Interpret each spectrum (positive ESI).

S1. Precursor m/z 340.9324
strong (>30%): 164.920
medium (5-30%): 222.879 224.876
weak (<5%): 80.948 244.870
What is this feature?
Likely inorganic or metal-containing ion. Estimated probability 0.80. RT = 36 s

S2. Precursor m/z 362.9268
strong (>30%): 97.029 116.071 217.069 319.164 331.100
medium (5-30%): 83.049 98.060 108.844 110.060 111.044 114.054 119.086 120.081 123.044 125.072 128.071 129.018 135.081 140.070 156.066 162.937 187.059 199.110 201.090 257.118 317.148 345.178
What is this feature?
Likely inorganic or metal-containing ion. This scan alone may not settle the call. Estimated probability 0.78. RT = 37 s

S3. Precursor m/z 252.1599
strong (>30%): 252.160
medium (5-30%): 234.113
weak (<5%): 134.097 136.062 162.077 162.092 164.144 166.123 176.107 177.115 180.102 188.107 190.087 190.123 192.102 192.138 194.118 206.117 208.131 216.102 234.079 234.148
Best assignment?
Ion formula probably C14H22NO3+. RT = 39 s

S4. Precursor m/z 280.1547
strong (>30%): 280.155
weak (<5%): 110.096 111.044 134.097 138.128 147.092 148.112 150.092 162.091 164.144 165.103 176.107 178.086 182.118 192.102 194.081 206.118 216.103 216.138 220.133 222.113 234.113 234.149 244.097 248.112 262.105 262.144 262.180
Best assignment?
Ion formula probably C15H22NO4+. Estimated probability 0.82. RT = 41 s.
Assigned peaks: 110.096: C7H12N+ | 111.044: C6H7O2+ | 134.097: C9H12N+ | 138.128: C9H16N+ | 148.112: C10H14N+ | 150.092: C9H12NO+ | 162.091: C10H12NO+ | 164.144: C11H18N+ | 176.107: C11H14NO+ | 178.086: C10H12NO2+ | 182.118: C10H16NO2+ (loss of C5H6O2) | 192.102: C11H14NO2+ (loss of C4H8O2) | 194.081: C10H12NO3+ (loss of C5H10O) | 206.118: C12H16NO2+ (loss of C3H6O2) | 216.103: C13H14NO2+ (loss of C2H8O2) | 216.138: C14H18NO+ (loss of CH2O2 + H2O) | 220.133: C13H18NO2+ (loss of C2H4O2) | 222.113: C12H16NO3+ (loss of C3H6O) | 234.113: C13H16NO3+ (loss of C2H6O) | 234.149: C14H20NO2+ (loss of CH2O2) | 262.144: C15H20NO3+ (loss of H2O) | 280.155: precursor

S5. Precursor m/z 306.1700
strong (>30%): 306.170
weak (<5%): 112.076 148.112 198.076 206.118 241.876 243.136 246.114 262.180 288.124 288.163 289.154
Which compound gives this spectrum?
Ion formula probably C17H24NO4+. Estimated probability 0.78. RT = 43 s.
Assigned peaks: 112.076: C6H10NO+ | 148.112: C10H14N+ | 198.076: C9H12NO4+ | 206.118: C12H16NO2+ | 262.180: C16H24NO2+ (loss of CO2) | 306.170: precursor

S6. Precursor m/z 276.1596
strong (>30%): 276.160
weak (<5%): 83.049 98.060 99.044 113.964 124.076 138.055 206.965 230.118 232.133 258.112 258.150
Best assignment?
Ion formula C16H22NO3+; adduct and structure open. Estimated probability 0.99. RT = 43 s.
Assigned peaks: 83.049: C5H7O+ | 98.060: C5H8NO+ | 99.044: C5H7O2+ | 124.076: C7H10NO+ | 138.055: C7H8NO2+ | 230.118: C14H16NO2+ (loss of C2H6O) | 232.133: C14H18NO2+ (loss of C2H4O) | 276.160: precursor

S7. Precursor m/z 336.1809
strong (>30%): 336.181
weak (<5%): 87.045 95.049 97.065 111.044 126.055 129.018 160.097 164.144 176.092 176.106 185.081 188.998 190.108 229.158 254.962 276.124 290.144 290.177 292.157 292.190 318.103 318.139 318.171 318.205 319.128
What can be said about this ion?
Ion C18H26NO5+, likely [M+H]+ of C18H25NO5; structure open. Estimated probability 0.77. RT = 43 s.
Chance of each structure for C18H25NO5 [M+H]+: 4-[(4-carboxy-3,7-dimethyloctanoyl)amino]benzoic acid, CC(C)CCC(C(=O)O)C(C)CC(=O)Nc1ccc(C(=O)O)cc1 13% | 4-[(4-carboxy-3-methylnonanoyl)amino]benzoic acid, CCCCCC(C(=O)O)C(C)CC(=O)Nc1ccc(C(=O)O)cc1 10% | COC1=C(C)C(=O)OC1C1OC2CCCN3C(=O)CCC3C2C1C 3% | none of these 74%
Assigned peaks: 87.045: C4H7O2+ | 95.049: C6H7O+ | 97.065: C6H9O+ | 111.044: C6H7O2+ | 126.055: C6H8NO2+ | 129.018: C5H5O4+ | 160.097: C7H14NO3+ | 164.144: C11H18N+ | 176.092: C7H14NO4+ | 176.106: C11H14NO+ | 185.081: C9H13O4+ | 190.108: C8H16NO4+ | 229.158: C16H21O+ | 276.124: C15H18NO4+ (loss of C3H8O) | 318.171: C18H24NO4+ (loss of H2O) | 336.181: precursor

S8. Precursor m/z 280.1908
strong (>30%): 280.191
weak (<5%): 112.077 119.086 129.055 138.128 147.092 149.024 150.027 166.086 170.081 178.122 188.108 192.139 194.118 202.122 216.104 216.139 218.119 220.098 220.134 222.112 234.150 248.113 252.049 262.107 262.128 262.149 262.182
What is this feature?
Ion formula probably C16H26NO3+. Estimated probability 0.79. RT = 44 s.
Assigned peaks: 112.077: C6H10NO+ | 119.086: C9H11+ | 129.055: C6H9O3+ | 138.128: C9H16N+ | 149.024: C8H5O3+ | 166.086: C9H12NO2+ | 170.081: C8H12NO3+ | 178.122: C11H16NO+ | 192.139: C12H18NO+ (loss of C4H8O2) | 194.118: C11H16NO2+ (loss of C5H10O) | 202.122: C13H16NO+ (loss of C3H10O2) | 216.139: C14H18NO+ (loss of C2H8O2) | 220.134: C13H18NO2+ (loss of C3H8O) | 234.150: C14H20NO2+ (loss of C2H6O) | 280.191: precursor

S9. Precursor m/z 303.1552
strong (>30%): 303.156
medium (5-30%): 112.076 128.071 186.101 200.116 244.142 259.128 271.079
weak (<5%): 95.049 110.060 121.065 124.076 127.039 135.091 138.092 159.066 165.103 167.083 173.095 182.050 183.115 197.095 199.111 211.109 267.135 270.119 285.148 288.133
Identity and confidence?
[M+H]+ of C13H22N2O6; a weak lead is CN=C1CC(O)(CO)CC(NC(C(=O)O)C(C)O)=C1OC or something close to it. Estimated probability 0.68. RT = 52 s.
Chance of each structure for C13H22N2O6 [M+H]+: CN=C1CC(O)(CO)CC(NC(C(=O)O)C(C)O)=C1OC 9% | COC1=C(NCC(C)O)CC(O)(CO)CC1=NCC(=O)O 3% | none of these 88%
Assigned peaks: 95.049: C6H7O+ | 110.060: C6H8NO+ | 112.076: C6H10NO+ | 121.065: C8H9O+ | 124.076: C7H10NO+ | 127.039: C6H7O3+ | 128.071: C6H10NO2+ | 135.091: C8H11N2+ | 138.092: C8H12NO+ | 159.066: C7H11O4+ | 165.103: C9H13N2O+ | 211.109: C10H15N2O3+ (loss of C3H8O3) | 259.128: C11H19N2O5+ (loss of C2H4O) | 267.135: C13H19N2O4+ (loss of 2 H2O) | 303.156: precursor

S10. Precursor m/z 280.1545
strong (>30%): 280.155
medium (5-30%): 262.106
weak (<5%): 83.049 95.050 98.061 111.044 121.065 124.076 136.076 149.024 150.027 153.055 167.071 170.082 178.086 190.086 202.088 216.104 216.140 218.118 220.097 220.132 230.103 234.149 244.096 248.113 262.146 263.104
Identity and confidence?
Ion formula probably C15H22NO4+. Estimated probability 0.85. RT = 68 s.
Assigned peaks: 83.049: C5H7O+ | 95.050: C6H7O+ | 98.061: C5H8NO+ | 111.044: C6H7O2+ | 121.065: C8H9O+ | 124.076: C7H10NO+ | 136.076: C8H10NO+ | 149.024: C8H5O3+ | 153.055: C8H9O3+ | 167.071: C9H11O3+ | 170.082: C8H12NO3+ | 178.086: C10H12NO2+ | 190.086: C11H12NO2+ (loss of C4H10O2) | 218.118: C13H16NO2+ (loss of C2H6O2) | 220.097: C12H14NO3+ (loss of C3H8O) | 234.149: C14H20NO2+ (loss of CH2O2) | 280.155: precursor

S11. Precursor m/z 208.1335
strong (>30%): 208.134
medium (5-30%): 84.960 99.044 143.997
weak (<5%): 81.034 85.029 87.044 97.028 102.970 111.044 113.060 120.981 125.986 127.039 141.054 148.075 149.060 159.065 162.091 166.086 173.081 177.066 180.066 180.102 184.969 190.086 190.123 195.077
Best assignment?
Ion formula probably C12H18NO2+. This spectrum alone may not be enough to confirm it. RT = 82 s

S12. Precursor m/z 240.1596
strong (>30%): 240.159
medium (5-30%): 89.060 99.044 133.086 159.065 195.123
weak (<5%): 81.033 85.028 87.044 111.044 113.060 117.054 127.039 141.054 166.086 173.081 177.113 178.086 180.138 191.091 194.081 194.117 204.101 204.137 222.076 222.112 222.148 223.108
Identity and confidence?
Precursor loses H2O to 222.148, C2H6O to 194.117, C2H4O2 to 180.138. Fragments with one fitting formula: 141.054 C7H9O3+, 133.086 C6H13O3+, 127.039 C6H7O3+, 117.054 C5H9O3+, 113.060 C6H9O2+, 111.044 C6H7O2+, 99.044 C5H7O2+, 89.060 C4H9O2+, 87.044 C4H7O2+, 85.028 C4H5O2+, 81.033 C5H5O+. RT = 84 s

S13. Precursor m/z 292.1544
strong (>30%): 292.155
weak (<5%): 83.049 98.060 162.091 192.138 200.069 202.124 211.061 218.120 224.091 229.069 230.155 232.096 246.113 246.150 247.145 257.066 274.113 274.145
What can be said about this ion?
Ion formula C16H22NO4+; adduct and structure open. RT = 89 s

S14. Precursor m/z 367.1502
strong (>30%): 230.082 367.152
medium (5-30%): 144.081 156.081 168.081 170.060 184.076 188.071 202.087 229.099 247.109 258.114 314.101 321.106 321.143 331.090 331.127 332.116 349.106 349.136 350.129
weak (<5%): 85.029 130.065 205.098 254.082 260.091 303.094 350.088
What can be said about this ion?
Fragments with one fitting formula: 156.081 C11H10N+, 144.081 C10H10N+, 130.065 C9H8N+, 85.029 C4H5O2+. RT = 93 s

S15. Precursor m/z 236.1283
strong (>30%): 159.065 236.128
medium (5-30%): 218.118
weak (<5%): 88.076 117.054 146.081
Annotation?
Ion formula probably C13H18NO3+. This scan alone may not settle the call. RT = 95 s

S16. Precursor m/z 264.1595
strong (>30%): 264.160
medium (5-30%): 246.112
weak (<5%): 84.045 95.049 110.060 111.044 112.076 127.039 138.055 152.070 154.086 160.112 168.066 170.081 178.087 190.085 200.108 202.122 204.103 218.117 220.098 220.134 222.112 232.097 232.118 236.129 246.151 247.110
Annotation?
Ion formula C15H22NO3+; adduct and structure open. Estimated probability 0.91. RT = 101 s.
Assigned peaks: 84.045: C4H6NO+ | 95.049: C6H7O+ | 110.060: C6H8NO+ | 111.044: C6H7O2+ | 112.076: C6H10NO+ | 127.039: C6H7O3+ | 138.055: C7H8NO2+ | 152.070: C8H10NO2+ | 154.086: C8H12NO2+ | 160.112: C11H14N+ | 168.066: C8H10NO3+ (loss of C7H12) | 170.081: C8H12NO3+ (loss of C7H10) | 178.087: C10H12NO2+ (loss of C5H10O) | 190.085: C11H12NO2+ (loss of C4H10O) | 200.108: C13H14NO+ (loss of C2H8O2) | 202.122: C13H16NO+ (loss of C2H6O2) | 204.103: C12H14NO2+ (loss of C3H8O) | 218.117: C13H16NO2+ (loss of C2H6O) | 220.098: C12H14NO3+ (loss of C3H8) | 220.134: C13H18NO2+ (loss of C2H4O) | 222.112: C12H16NO3+ (loss of C3H6) | 236.129: C13H18NO3+ (loss of C2H4) | 264.160: precursor

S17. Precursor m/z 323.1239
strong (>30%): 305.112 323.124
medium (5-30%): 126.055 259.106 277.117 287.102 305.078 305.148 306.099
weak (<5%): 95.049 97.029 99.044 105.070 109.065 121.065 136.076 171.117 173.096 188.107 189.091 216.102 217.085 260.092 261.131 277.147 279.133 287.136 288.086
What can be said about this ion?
Ion formula C15H19N2O6+; adduct and structure open. RT = 108 s

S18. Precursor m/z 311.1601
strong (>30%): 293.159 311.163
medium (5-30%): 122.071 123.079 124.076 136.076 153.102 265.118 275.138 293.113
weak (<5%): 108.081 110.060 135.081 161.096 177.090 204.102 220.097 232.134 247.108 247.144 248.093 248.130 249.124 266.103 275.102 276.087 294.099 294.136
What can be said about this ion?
Likely metal adduct ion. Estimated probability 0.55. RT = 113 s

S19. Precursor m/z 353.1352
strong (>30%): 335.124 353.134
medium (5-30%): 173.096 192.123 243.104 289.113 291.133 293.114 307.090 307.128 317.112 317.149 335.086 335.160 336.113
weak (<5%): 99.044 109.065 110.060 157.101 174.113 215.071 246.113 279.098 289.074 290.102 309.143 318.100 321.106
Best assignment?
Ion formula probably C16H21N2O7+. RT = 113 s

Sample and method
Study organism: Coral reef
Setting: coral reef, Mo'orea (mesocosm incubation)
Material: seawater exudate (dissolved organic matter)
Project: IIN - Coral Reef Metabolites Moorea
Accession: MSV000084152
